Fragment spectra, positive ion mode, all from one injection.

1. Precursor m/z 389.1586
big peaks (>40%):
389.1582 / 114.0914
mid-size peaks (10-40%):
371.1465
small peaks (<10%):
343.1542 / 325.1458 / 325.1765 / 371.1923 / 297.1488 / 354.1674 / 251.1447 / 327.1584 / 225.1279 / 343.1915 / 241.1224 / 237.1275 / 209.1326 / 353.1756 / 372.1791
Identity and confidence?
Tentative composition C21H25O7+. A better scan would help confirm this. Retention time: 355 s.

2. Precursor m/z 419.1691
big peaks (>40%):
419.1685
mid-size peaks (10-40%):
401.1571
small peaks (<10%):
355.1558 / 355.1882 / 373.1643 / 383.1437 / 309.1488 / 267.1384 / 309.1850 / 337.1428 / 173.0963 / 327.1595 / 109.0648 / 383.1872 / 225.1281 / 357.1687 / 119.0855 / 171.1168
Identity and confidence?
Tentative composition C22H27O8+. Confidence 0.73. Retention time: 356 s.
Fragment ions: 109.0648 = C7H9O+; 119.0855 = C9H11+; 171.1168 = C13H15+; 173.0963 = C12H13O+; 225.1281 = C16H17O+ (loss of C6H10O7); 267.1384 = C18H19O2+ (loss of C4H8O6); 309.1488 = C20H21O3+ (loss of C2H6O5); 327.1595 = C20H23O4+ (loss of C2H4O4); 337.1428 = C21H21O4+ (loss of CH6O4); 373.1643 = C21H25O6+ (loss of CH2O2); 419.1685 = C22H27O8+ precursor

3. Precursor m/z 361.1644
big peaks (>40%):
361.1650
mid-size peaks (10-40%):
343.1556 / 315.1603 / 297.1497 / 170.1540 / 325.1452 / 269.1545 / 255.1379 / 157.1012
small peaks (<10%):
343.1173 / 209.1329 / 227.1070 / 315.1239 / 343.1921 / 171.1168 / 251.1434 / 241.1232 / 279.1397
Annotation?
Likely formula C20H24O6 ([M+H]+, ion C20H25O6+). Confidence 0.85. Retention time: 358 s.
Fragment ions: 157.1012 = C12H13+; 171.1168 = C13H15+ (loss of C7H10O6); 209.1329 = C16H17+ (loss of C4H8O6); 227.1070 = C15H15O2+ (loss of C5H10O4); 241.1232 = C16H17O2+ (loss of C4H8O4); 251.1434 = C18H19O+ (loss of C2H6O5); 255.1379 = C17H19O2+ (loss of C3H6O4); 269.1545 = C18H21O2+ (loss of C2H4O4); 361.1650 = C20H25O6+ precursor

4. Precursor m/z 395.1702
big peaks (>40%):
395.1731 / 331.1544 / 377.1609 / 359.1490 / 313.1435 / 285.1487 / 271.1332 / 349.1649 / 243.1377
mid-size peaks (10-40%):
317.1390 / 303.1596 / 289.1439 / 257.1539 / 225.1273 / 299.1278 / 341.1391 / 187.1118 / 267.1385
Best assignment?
Neutral losses: H2O to 377.1609, 2 H2O to 359.1490, CH2O2 to 349.1649, CH2O2 + H2O to 331.1544. Retention time: 359 s.

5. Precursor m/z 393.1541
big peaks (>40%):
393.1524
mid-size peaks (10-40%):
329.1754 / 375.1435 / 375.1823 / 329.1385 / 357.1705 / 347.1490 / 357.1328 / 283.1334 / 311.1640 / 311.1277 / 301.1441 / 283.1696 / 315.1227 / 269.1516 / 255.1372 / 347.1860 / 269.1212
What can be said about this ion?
Likely formula C20H24O8 ([M+H]+, ion C20H25O8+). Confidence 0.91. Retention time: 359 s.
Fragment ions: 255.1372 = C17H19O2+ (loss of C3H6O6); 283.1334 = C18H19O3+ (loss of C2H6O5); 301.1441 = C18H21O4+ (loss of C2H4O4); 311.1277 = C19H19O4+ (loss of CH6O4); 315.1227 = C18H19O5+ (loss of C2H6O3); 329.1385 = C19H21O5+ (loss of CH2O2 + H2O); 347.1490 = C19H23O6+ (loss of CH2O2); 357.1328 = C20H21O6+ (loss of 2 H2O); 375.1435 = C20H23O7+ (loss of H2O); 393.1524 = C20H25O8+ precursor

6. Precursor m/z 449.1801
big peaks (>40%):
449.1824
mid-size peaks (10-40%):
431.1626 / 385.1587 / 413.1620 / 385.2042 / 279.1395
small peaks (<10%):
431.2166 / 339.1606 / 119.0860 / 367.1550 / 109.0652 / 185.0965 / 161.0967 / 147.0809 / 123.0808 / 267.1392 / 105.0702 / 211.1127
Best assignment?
The ion is C23H29O9+. A better scan would help confirm this. Confidence 0.93. Retention time: 361 s.
Fragment ions: 105.0702 = C8H9+; 109.0652 = C7H9O+; 119.0860 = C9H11+; 123.0808 = C8H11O+; 147.0809 = C10H11O+; 161.0967 = C11H13O+; 185.0965 = C13H13O+; 211.1127 = C15H15O+; 367.1550 = C22H23O5+ (loss of CH6O4); 449.1824 = C23H29O9+ precursor

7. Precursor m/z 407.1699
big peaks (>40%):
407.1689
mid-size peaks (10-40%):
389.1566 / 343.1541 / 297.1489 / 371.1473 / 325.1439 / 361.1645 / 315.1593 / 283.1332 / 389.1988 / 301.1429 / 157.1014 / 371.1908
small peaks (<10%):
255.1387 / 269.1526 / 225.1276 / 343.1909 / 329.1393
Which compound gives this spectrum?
Likely formula C21H26O8 ([M+H]+, ion C21H27O8+). Confidence 0.84. Retention time: 361 s.
Fragment ions: 157.1014 = C12H13+; 225.1276 = C16H17O+ (loss of C5H10O7); 255.1387 = C17H19O2+ (loss of C4H8O6); 283.1332 = C18H19O3+ (loss of C3H8O5); 297.1489 = C19H21O3+ (loss of C2H6O5); 301.1429 = C18H21O4+ (loss of C3H6O4); 315.1593 = C19H23O4+ (loss of C2H4O4); 325.1439 = C20H21O4+ (loss of CH6O4); 329.1393 = C19H21O5+ (loss of C2H6O3); 343.1541 = C20H23O5+ (loss of CH2O2 + H2O); 361.1645 = C20H25O6+ (loss of CH2O2); 407.1689 = C21H27O8+ precursor

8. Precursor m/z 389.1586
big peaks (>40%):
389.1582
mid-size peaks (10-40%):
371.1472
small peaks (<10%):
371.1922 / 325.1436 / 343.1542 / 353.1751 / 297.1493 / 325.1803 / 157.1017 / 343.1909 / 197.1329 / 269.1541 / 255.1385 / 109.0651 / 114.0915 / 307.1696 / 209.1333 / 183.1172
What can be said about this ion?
Tentative composition C21H25O7+. A better scan would help confirm this. Confidence 0.78. Retention time: 362 s.
Fragment ions: 109.0651 = C7H9O+; 157.1017 = C12H13+; 183.1172 = C14H15+; 197.1329 = C15H17+ (loss of C6H8O7); 209.1333 = C16H17+ (loss of C5H8O7); 255.1385 = C17H19O2+ (loss of C4H6O5); 269.1541 = C18H21O2+ (loss of C3H4O5); 297.1493 = C19H21O3+ (loss of C2H4O4); 325.1436 = C20H21O4+ (loss of CH2O2 + H2O); 343.1542 = C20H23O5+ (loss of CH2O2); 389.1582 = C21H25O7+ precursor

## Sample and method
Source given for the study: environmental samples
Mass spectrometer: Q Exactive
Sample: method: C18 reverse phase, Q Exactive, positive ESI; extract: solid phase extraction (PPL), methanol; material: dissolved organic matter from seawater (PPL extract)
Data set: Lab ETNP 2017 and 2018
Keywords: DOM, marine metabolomes
